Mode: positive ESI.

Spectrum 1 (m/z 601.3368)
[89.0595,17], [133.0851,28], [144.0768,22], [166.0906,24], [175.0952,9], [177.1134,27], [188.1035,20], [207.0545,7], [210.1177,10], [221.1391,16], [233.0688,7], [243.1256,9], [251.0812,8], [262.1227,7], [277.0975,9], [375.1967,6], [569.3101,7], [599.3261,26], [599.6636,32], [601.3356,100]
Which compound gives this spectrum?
Precursor loses CH4O to 569.3101. Fragments with one fitting formula: 144.0768 C5H10N3O2+, 89.0595 C4H9O2+. Retention time: 201 s.

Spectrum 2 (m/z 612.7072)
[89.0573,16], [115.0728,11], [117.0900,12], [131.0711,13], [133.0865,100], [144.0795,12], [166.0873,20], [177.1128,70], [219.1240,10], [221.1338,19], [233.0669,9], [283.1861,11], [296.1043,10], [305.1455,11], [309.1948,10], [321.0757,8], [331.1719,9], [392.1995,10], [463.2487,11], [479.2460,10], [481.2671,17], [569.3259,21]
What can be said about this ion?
Fragments with one fitting formula: 166.0873 C9H12NO2+, 133.0865 C6H13O3+, 131.0711 C6H11O3+. Retention time: 205 s.

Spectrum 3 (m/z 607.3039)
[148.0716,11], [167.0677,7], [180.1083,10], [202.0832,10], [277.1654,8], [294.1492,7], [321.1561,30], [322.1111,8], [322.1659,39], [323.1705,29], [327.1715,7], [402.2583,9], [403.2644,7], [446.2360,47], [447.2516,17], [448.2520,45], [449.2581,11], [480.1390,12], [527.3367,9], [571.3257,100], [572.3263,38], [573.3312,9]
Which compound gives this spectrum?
Precursor loses HCl to 571.3257. Retention time: 221 s.

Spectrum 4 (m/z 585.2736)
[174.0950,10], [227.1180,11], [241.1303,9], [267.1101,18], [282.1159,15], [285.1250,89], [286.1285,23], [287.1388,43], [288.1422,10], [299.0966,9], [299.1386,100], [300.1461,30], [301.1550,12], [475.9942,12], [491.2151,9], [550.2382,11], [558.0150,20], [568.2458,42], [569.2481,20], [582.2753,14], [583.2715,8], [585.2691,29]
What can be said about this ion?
Ion formula probably C33H37N4O6+. Class: Tetrapyrroles and derivatives. Retention time: 243 s.
Ranked candidates for C33H36N4O6 [M+H]+: C=CC1=C(C)C(=O)NC1=Cc1[nH]c(Cc2[nH]c(C=C3N=C4OCCC4=C3C)c(C)c2CCC(=O)O)c(CCC(=O)O)c1C 0.14; C=C=c1c(C)c(O)[nH]c1=Cc1[nH]c(Cc2[nH]c(C=c3[nH]c(O)c(C)c3=C=C)c(C)c2CCC(=O)O)c(CCC(=O)O)c1C 0.13; Lumirubin, C=CC1=C(C)C(=Cc2[nH]c(CC3=C(CCC(=O)O)C4(C)CC=C5C(=CC4=N3)NC(=O)C5C)c(CCC(=O)O)c2C)NC1=O 0.11; CC=C1C(=Cc2[nH]c(C=c3[nH]c4c(c3CCC(=O)O)CCC3=C(CC)C(=O)N=C3C=4)c(CCC(=O)O)c2C)NC(=O)C1C 0.04; none of these 0.58
Peak assignments: m/z 585.2691 precursor; m/z 568.2458 C33H34N3O6+; m/z 301.1550 C17H21N2O3+; m/z 300.1461 C14H22NO6+; m/z 299.1386 C17H19N2O3+; m/z 287.1388 C16H19N2O3+; m/z 285.1250 C16H17N2O3+; m/z 282.1159 C20H14N2+•; m/z 241.1303 C10H17N4O3+; m/z 227.1180 C14H15N2O+

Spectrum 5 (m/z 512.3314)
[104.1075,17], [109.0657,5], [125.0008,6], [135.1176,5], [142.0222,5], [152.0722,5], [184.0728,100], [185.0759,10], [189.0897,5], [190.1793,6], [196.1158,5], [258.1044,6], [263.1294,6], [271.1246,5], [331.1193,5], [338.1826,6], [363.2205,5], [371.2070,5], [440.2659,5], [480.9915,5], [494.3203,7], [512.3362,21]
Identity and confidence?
Fragments with one fitting formula: 109.0657 C7H9O+, 104.1075 C5H14NO+. Retention time: 262 s.

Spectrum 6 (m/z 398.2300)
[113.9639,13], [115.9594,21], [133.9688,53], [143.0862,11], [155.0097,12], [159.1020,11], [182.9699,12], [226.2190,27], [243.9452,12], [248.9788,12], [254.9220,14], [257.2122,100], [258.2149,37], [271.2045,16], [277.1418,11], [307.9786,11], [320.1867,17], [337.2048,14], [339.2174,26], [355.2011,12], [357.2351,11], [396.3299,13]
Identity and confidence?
Ion formula probably C17H37NO7P+. A better scan would help confirm this. Retention time: 285 s.

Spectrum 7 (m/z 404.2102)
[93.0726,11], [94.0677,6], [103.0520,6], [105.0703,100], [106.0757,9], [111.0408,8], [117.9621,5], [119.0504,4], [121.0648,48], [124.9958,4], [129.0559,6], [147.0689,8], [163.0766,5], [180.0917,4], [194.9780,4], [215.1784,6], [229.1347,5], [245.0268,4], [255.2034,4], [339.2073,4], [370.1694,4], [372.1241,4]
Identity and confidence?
Likely formula C22H26O6 ([M+NH4]+, ion C22H30NO6+). A better scan would help confirm this. Retention time: 293 s.
Ranked candidates for C22H26O6 [M+NH4]+: Cc1ccc(C2OC3COC(c4ccc(C)cc4)OC3C(C(O)CO)O2)cc1 0.28; Cc1ccc(C2OCC(C3OC(c4ccc(C)cc4)OC3C(O)CO)O2)cc1 0.09; Cc1ccc(C2OCC(C(O)C(O)C3COC(c4ccc(C)cc4)O3)O2)cc1 0.08; Cc1ccc(COC2OC3COC(c4ccc(C)cc4)OC3C(O)C2O)cc1 0.06; CC1(c2ccccc2)OC2COC(C)(c3ccccc3)OC2C(C(O)CO)O1 0.04; none of these 0.45
Peak assignments: m/z 121.0648 C8H9O+; m/z 105.0703 C8H9+

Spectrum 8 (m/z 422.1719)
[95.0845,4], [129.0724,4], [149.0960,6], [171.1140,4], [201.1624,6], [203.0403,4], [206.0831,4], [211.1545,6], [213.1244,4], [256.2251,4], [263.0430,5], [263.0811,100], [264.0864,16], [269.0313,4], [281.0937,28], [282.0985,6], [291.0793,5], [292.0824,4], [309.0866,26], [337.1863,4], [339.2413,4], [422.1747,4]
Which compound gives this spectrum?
Likely formula C23H23N3O5 ([M+H]+, ion C23H24N3O5+). Retention time: 300 s.
Ranked candidates for C23H23N3O5 [M+H]+: CC(C)CC(NC(=O)c1cc2c([nH]c3ccccc32)c(-c2ccc(CO)o2)n1)C(=O)O (in silico) 0.11; CCC(C)C(NC(=O)c1cc2c([nH]c3ccccc32)c(-c2ccc(CO)o2)n1)C(=O)O (in silico) 0.08; none of these 0.81
Peak assignments: m/z 422.1747 precursor; m/z 309.0866 C17H13N2O4+; m/z 281.0937 C16H13N2O3+; m/z 263.0811 C16H11N2O2+; m/z 149.0960 C10H13O+

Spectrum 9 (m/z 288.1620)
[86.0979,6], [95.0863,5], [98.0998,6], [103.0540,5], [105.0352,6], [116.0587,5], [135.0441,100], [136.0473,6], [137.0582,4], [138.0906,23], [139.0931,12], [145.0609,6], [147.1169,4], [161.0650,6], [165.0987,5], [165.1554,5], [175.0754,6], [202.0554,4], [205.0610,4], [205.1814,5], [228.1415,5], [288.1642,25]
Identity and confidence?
Fragments with one fitting formula: 95.0863 C7H11+. Tentative formulas, best first: C17H22NO3+, score 0.14. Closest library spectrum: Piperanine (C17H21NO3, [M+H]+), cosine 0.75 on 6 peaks; too weak to name it. Retention time: 306 s.

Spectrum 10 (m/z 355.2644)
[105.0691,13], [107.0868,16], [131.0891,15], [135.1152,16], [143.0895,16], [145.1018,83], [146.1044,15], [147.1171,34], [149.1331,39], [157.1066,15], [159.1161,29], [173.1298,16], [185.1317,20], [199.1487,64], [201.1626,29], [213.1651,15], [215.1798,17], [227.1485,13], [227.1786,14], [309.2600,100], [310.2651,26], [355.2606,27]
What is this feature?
The ion is C24H35O2+. May be an in-source fragment. Retention time: 327 s.
Peak assignments: m/z 355.2606 precursor; m/z 227.1786 C17H23+; m/z 215.1798 C16H23+; m/z 213.1651 C16H21+; m/z 199.1487 C15H19+; m/z 159.1161 C12H15+; m/z 149.1331 C11H17+; m/z 147.1171 C11H15+; m/z 145.1018 C11H13+; m/z 105.0691 C8H9+

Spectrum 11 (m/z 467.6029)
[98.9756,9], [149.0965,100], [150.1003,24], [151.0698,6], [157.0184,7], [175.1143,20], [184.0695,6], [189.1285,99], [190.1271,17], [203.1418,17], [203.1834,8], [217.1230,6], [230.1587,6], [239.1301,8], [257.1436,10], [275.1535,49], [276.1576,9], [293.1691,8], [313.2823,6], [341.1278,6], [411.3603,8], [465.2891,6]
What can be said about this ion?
Fragments with one fitting formula: 149.0965 C10H13O+. Retention time: 416 s.

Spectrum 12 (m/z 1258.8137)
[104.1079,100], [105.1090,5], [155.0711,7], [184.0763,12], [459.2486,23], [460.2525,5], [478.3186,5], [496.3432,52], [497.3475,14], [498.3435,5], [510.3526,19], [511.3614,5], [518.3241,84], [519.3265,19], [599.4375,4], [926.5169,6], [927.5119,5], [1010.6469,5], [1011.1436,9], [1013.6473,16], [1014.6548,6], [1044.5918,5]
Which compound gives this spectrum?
Fragments with one fitting formula: 155.0711 C8H11O3+, 104.1079 C5H14NO+. Retention time: 426 s.

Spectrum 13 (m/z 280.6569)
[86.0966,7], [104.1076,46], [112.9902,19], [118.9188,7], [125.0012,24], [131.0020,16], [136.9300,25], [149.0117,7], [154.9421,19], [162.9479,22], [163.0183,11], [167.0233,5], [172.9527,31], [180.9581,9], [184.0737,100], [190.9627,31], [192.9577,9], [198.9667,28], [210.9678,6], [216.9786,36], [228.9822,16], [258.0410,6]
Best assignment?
Unknown. Retention time: 448 s.

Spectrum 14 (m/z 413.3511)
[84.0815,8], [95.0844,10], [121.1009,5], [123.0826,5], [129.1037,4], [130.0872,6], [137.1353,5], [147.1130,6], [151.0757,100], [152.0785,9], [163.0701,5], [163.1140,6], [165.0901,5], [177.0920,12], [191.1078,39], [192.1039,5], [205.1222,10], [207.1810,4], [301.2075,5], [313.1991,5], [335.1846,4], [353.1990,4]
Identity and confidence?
Fragments with one fitting formula: 147.1130 C6H15N2O2+, 130.0872 C6H12NO2+, 84.0815 C5H10N+. Tentative formulas, best first: C22H45N4O3+, score 0.25. Retention time: 498 s.

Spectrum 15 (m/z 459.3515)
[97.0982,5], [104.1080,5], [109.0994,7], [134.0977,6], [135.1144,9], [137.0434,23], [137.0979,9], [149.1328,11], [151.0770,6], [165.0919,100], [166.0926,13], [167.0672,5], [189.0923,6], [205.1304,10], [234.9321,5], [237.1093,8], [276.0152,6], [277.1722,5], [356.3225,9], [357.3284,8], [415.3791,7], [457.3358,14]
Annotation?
Likely formula C29H46O4 ([M+H]+, ion C29H47O4+). A better scan would help confirm this. Retention time: 499 s.
Peak assignments: m/z 165.0919 C10H13O2+; m/z 149.1328 C11H17+

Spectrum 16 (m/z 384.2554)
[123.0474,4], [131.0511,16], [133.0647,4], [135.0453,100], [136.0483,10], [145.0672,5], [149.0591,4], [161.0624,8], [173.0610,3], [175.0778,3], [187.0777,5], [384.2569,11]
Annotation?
The ion is C24H34NO3+. A better scan would help confirm this. Retention time: 567 s.

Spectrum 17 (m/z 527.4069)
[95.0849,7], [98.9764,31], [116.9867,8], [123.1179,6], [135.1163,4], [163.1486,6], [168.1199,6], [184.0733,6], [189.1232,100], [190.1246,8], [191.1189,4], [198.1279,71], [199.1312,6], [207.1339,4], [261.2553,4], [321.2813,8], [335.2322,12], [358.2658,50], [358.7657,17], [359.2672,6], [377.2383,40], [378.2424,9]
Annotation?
Fragments with one fitting formula: 163.1486 C12H19+, 95.0849 C7H11+. Retention time: 568 s.

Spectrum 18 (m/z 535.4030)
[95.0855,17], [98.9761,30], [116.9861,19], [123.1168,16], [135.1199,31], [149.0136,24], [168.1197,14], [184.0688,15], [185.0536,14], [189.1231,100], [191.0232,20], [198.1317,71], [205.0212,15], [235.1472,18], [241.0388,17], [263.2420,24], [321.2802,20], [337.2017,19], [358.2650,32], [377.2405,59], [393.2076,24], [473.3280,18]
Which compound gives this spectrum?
Fragments with one fitting formula: 123.1168 C9H15+, 95.0855 C7H11+. Retention time: 570 s.

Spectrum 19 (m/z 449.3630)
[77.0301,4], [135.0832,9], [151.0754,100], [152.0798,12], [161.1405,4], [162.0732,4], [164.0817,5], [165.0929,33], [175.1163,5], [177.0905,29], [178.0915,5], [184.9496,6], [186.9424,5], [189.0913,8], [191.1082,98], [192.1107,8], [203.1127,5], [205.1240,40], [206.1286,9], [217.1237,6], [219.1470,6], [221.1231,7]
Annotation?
Ion formula probably C28H49O4+. A better scan would help confirm this. Retention time: 586 s.

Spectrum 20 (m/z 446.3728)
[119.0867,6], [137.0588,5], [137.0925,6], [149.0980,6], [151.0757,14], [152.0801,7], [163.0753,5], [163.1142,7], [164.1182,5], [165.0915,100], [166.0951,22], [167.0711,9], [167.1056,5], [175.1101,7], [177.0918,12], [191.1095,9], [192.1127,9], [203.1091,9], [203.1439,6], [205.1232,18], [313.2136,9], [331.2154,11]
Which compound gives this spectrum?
Ion formula probably C29H49O3+. The selected precursor is its M+1 isotope peak. Retention time: 699 s.

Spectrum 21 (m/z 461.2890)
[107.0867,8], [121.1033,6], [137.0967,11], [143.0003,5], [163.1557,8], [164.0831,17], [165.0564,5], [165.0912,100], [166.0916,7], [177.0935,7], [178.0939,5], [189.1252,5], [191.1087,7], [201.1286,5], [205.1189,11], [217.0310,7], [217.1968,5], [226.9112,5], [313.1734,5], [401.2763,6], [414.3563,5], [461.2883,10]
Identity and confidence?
Fragments with one fitting formula: 163.1557 C6H19N4O+, 137.0967 C9H13O+. Retention time: 736 s.

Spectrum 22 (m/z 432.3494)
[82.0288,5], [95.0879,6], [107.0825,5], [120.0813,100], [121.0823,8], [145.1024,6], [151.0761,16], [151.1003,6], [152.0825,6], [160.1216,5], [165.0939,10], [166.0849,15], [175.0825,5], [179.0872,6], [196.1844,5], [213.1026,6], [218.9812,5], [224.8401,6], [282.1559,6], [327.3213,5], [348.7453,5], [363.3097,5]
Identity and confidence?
The ion is C27H46NO3+. A better scan would help confirm this. Retention time: 771 s.
Peak assignments: m/z 151.0761 C9H11O2+; m/z 120.0813 C8H10N+; m/z 82.0288 C4H4NO+

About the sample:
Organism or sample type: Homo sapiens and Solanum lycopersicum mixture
Acquired on: maXis
Sample: material: mixture of human serum (NIST SRM 1950), human fecal extracts and tomato seedling extract; extract: 70/30 methanol/water, SPE Oasis HLB; serum percent: 40
Project: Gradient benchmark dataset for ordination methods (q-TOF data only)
